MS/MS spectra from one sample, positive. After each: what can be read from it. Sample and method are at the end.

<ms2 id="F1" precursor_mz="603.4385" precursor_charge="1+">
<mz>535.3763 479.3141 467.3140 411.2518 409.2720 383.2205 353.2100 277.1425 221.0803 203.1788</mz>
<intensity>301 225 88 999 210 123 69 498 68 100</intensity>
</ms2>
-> Best ion formula, uncertain: C40H59O4+. Estimated probability 0.51. Retention time: 15.5 min.
Peaks: 203.1788 C15H23+; 221.0803 C12H13O4+; 277.1425 C16H21O4+; 353.2100 C23H29O3+; 383.2205 C24H31O4+; 409.2720 C27H37O3+; 411.2518 C26H35O4+; 467.3140 C30H43O4+; 479.3141 C31H43O4+; 535.3763 C35H51O4+ loss of C5H8

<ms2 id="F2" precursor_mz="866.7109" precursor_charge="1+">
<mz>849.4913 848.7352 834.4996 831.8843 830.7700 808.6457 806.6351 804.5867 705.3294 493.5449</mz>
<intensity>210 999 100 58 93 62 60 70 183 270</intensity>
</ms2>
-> Best ion formula, uncertain: C55H94NO6+. The selected precursor is its M+2 isotope peak. Retention time: 15.5 min.

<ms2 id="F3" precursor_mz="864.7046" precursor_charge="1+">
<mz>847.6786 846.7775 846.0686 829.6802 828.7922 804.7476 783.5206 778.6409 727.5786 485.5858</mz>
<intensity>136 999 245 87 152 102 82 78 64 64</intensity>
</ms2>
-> Best ion formula, uncertain: C55H94NO6+. Much of the strong signal is not assigned to this ion. Retention time: 15.6 min.

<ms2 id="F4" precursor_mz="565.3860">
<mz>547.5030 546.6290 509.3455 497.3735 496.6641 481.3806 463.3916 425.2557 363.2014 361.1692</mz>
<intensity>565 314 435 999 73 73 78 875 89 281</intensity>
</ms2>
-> Best ion formula, uncertain: C36H53O5+. A better scan would help confirm this. Retention time: 15.6 min.

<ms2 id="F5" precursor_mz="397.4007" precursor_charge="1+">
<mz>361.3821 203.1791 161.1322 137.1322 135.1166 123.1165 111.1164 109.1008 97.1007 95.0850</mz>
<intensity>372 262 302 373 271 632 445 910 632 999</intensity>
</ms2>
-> C26H53O2+; most likely C26H52O2 as [M+H]+. No structure assigned. Class: Fatty Acyls. Estimated probability 0.78. Retention time: 15.6 min.
Peaks: 95.0850 C7H11+; 97.1007 C7H13+; 109.1008 C8H13+; 111.1164 C8H15+; 123.1165 C9H15+; 135.1166 C10H15+; 137.1322 C10H17+; 361.3821 C26H49+ loss of 2 H2O

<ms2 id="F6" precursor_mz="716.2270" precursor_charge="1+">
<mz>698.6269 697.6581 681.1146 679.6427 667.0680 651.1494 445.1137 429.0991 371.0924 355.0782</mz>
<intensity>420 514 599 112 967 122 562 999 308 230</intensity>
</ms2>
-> Reads as siloxane background ion. A better scan would help confirm this. Estimated probability 0.93. Retention time: 15.7 min.

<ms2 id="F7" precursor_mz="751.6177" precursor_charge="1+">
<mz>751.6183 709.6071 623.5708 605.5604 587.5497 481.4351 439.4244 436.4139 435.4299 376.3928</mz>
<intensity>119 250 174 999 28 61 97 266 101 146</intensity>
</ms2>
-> Losses from the precursor: C2H2O to 709.6071, C6H10O4 to 605.5604. Ranked ion formulas (unconfirmed): C44H83N2O7+, score 0.24. Retention time: 15.7 min.

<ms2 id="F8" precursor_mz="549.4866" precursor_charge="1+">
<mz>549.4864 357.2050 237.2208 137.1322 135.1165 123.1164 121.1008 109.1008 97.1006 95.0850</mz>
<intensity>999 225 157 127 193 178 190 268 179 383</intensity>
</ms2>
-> C35H65O4+; most likely C35H66O5 as [M+H-H2O]+. No structure assigned. A better scan would help confirm this. Estimated probability 0.79. Retention time: 15.7 min.
Peaks: 95.0850 C7H11+; 97.1006 C7H13+; 109.1008 C8H13+; 121.1008 C9H13+; 123.1164 C9H15+; 135.1165 C10H15+; 137.1322 C10H17+; 237.2208 C16H29O+; 549.4864 precursor

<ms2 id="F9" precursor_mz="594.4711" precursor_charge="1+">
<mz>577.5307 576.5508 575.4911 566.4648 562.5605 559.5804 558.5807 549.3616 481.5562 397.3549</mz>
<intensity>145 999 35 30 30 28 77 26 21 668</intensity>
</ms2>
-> Best ion formula, uncertain: C35H64NO6+. A better scan would help confirm this. Retention time: 15.8 min.

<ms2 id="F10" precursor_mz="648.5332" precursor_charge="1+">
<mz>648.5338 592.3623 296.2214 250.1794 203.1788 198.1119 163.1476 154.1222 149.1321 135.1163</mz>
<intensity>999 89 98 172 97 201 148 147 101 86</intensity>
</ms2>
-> By mass alone: 163.1476 C12H19+, 154.1222 C9H16NO+, 149.1321 C11H17+, 135.1163 C10H15+. Ranked ion formulas (unconfirmed): C43H70NO3+, score 0.46. Retention time: 16.0 min.

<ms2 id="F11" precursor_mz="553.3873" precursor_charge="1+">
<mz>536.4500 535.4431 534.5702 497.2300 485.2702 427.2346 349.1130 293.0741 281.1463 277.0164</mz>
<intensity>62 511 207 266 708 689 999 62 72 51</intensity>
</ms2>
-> Best ion formula, uncertain: C35H53O5+. A better scan would help confirm this. Much of the strong signal is not assigned to this ion. Retention time: 16.1 min.

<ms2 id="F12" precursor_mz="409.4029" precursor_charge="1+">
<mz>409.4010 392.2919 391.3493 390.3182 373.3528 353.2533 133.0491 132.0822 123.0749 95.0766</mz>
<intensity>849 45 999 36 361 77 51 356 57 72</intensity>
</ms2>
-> Best ion formula, uncertain: C27H53O2+. A better scan would help confirm this. Much of the strong signal is not assigned to this ion. Retention time: 16.1 min.

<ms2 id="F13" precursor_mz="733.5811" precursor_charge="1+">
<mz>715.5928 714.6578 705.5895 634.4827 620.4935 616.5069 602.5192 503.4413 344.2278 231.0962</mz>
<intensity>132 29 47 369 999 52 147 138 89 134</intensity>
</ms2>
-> Ranked ion formulas (unconfirmed): C40H82N2O7P+, score 0.20. Retention time: 16.1 min.

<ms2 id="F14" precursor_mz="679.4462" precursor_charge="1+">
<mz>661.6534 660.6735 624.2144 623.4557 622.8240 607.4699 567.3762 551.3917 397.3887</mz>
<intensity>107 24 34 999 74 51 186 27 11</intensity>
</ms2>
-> C42H64O5P+; most likely C42H63O5P as [M+H]+. No structure assigned. A better scan would help confirm this. Estimated probability 0.82. Retention time: 16.2 min.
Peaks: 623.4557 C40H64O3P+ loss of C2O2
Possible structures for C42H63O5P [M+H]+ (probability): 0.12 CC(C)(C)c1ccc(OP(=O)(Oc2ccc(C(C)(C)C)cc2C(C)(C)C)Oc2ccc(C(C)(C)CO)cc2C(C)(C)C)c(C(C)(C)C)c1 (in silico); 0.03 CC(C)(C)c1ccc(OP(=O)(Oc2ccc(C(C)(C)C)cc2C(C)(C)C)Oc2ccc(C(C)(C)C)cc2C(C)(C)CO)c(C(C)(C)C)c1 (in silico); 0.85 not listed

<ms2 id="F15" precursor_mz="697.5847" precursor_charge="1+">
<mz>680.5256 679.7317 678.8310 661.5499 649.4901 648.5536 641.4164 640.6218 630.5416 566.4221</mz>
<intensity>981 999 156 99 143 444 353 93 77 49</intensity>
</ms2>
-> Reads as inorganic or metal-containing ion. A better scan would help confirm this. Estimated probability 0.78. Retention time: 16.2 min.

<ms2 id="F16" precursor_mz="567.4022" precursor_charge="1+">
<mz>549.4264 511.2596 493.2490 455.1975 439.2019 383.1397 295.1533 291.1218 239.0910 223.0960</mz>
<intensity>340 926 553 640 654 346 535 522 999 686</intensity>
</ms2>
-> C36H55O5+; most likely C36H54O5 as [M+H]+. No structure assigned. Estimated probability 0.83. Retention time: 16.2 min.
Peaks: 223.0960 C12H15O4+; 239.0910 C12H15O5+; 291.1218 C16H19O5+; 295.1533 C16H23O5+

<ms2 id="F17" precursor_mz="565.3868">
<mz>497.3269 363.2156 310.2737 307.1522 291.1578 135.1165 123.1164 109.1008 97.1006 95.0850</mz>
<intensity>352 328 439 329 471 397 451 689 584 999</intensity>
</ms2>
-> C36H53O5+; most likely C36H52O5 as [M+H]+. No structure assigned. Estimated probability 0.76. Retention time: 16.2 min.
Peaks: 95.0850 C7H11+; 97.1006 C7H13+; 109.1008 C8H13+; 123.1164 C9H15+; 135.1165 C10H15+; 291.1578 C17H23O4+; 307.1522 C17H23O5+; 363.2156 C21H31O5+; 497.3269 C31H45O5+ loss of C5H8

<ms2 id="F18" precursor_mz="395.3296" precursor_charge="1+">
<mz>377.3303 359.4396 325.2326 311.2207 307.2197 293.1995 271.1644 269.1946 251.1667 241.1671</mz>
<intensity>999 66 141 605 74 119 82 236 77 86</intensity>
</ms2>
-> Composition C28H43O+; not identified further. A better scan would help confirm this. Much of the strong signal is not assigned to this ion. Retention time: 16.3 min.

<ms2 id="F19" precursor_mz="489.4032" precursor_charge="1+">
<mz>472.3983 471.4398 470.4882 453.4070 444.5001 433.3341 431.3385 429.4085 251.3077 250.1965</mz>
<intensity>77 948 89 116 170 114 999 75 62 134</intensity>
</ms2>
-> Best ion formula, uncertain: C30H53N2O3+. A better scan would help confirm this. Retention time: 16.3 min.

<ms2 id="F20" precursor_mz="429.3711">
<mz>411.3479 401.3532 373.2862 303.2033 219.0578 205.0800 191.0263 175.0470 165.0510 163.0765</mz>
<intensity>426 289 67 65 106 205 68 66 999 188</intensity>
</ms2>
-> Composition C29H49O2+; not identified further. A better scan would help confirm this. Much of the strong signal is not assigned to this ion. Retention time: 16.4 min.

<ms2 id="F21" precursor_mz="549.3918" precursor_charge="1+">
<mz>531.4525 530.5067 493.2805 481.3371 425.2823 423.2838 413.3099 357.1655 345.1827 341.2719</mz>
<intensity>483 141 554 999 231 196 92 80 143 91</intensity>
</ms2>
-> Best ion formula, uncertain: C36H53O4+. Much of the strong signal is not assigned to this ion. Retention time: 16.6 min.

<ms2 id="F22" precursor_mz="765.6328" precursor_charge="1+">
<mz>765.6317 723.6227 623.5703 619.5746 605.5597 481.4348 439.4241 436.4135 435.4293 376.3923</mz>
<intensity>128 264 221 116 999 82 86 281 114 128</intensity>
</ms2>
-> Losses from the precursor: C2H2O to 723.6227, C6H10O4 to 619.5746. Retention time: 16.6 min.

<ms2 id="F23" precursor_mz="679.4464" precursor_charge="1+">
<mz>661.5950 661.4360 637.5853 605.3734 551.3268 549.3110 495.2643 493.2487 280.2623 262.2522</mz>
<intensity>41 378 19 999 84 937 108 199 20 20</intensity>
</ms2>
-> Losses from the precursor: H2O to 661.4360. Ranked ion formulas (unconfirmed): C44H59N2O4+, score 0.17. Retention time: 16.6 min.

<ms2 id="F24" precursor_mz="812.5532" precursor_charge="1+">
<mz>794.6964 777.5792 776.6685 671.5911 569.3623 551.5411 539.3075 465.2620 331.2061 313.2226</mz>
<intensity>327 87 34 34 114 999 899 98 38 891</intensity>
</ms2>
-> Composition C41H82NO12S+; not identified further. Class: Glycerolipids. A better scan would help confirm this. Estimated probability 0.98. Retention time: 16.7 min.
Peaks: 551.5411 C39H69N+•

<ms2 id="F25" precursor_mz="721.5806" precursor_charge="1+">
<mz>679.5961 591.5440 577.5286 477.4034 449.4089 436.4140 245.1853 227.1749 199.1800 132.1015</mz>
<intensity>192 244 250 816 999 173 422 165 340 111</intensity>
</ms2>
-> By mass alone: 132.1015 C6H14NO2+. Ranked ion formulas (unconfirmed): C41H77N4O6+, score 0.11; C39H82N2O7P+, score 0.09. Retention time: 16.7 min.

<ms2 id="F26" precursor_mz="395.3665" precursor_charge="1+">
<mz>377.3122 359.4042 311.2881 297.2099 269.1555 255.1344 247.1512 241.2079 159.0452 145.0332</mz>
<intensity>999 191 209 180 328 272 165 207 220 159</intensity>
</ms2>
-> Best ion formula, uncertain: C29H47+. A better scan would help confirm this. Much of the strong signal is not assigned to this ion. Retention time: 16.7 min.

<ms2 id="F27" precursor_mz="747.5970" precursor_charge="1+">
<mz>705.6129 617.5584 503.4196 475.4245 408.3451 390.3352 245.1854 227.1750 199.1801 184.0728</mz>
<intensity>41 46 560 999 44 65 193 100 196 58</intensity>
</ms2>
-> Ranked ion formulas (unconfirmed): C41H84N2O7P+, score 0.59. Top candidate: [M+H]+ of C41H83N2O7P. Assuming C41H84N2O7P+: assigned ions: 503.4196 C29H60O4P+, 475.4245 C28H60O3P+, 408.3451 C25H46NO3+, 390.3352 C25H44NO2+, 245.1854 C12H25N2O3+, 227.1750 C12H23N2O2+, 199.1801 C11H23N2O+, 184.0728 C5H15NO4P+. Retention time: 16.8 min.

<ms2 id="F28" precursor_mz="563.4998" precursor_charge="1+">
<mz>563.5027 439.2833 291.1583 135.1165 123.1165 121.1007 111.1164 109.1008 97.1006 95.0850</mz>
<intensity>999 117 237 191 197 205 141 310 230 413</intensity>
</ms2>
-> Best ion formula, uncertain: C36H67O4+. Retention time: 16.8 min.
Peaks: 95.0850 C7H11+; 97.1006 C7H13+; 109.1008 C8H13+; 111.1164 C8H15+; 121.1007 C9H13+; 123.1165 C9H15+; 135.1165 C10H15+; 563.5027 precursor

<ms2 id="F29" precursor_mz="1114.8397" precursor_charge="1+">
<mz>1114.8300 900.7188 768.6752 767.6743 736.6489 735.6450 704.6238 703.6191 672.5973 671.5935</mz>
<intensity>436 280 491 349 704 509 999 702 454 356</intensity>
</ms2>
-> Unknown. Retention time: 16.9 min.

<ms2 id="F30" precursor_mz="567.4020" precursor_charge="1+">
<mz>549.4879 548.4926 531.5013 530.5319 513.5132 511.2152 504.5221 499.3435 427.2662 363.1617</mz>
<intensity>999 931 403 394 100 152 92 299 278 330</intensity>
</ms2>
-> Composition C36H55O5+; not identified further. A better scan would help confirm this. Much of the strong signal is not assigned to this ion. Retention time: 16.9 min.

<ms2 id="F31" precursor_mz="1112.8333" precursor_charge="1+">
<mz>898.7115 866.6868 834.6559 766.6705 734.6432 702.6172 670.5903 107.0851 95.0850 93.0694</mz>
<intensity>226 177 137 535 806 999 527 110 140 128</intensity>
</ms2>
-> By mass alone: 107.0851 C8H11+, 95.0850 C7H11+, 93.0694 C7H9+. Retention time: 16.9 min.

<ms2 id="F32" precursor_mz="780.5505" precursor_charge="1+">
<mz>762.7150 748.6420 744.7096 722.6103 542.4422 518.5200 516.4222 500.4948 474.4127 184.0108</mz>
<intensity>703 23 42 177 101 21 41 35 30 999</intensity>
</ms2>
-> Best ion formula, uncertain: C44H79NO8P+. Much of the strong signal is not assigned to this ion. Retention time: 16.9 min.

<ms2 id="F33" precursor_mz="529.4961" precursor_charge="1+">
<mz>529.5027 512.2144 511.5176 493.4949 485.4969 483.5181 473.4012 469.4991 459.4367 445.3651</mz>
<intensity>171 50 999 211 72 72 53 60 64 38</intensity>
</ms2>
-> Best ion formula, uncertain: C36H65O2+. A better scan would help confirm this. Much of the strong signal is not assigned to this ion. Retention time: 16.9 min.

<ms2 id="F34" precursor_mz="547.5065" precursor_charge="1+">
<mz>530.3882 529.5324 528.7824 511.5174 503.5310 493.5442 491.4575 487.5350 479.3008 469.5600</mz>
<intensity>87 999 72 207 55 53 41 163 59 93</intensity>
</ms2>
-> Best ion formula, uncertain: C36H67O3+. A better scan would help confirm this. Much of the strong signal is not assigned to this ion. Retention time: 16.9 min.

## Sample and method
Source given for the study: soil microbial community
MS platform: LTQ Orbitrap Velos Pro
Preparation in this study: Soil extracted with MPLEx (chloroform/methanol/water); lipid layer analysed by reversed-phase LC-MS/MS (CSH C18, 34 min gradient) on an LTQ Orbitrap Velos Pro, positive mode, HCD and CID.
Treatment: dry soil, no rewetting
Method: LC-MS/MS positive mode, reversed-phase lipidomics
Material: arid grassland soil
Time: 0 min after wet-up
Study: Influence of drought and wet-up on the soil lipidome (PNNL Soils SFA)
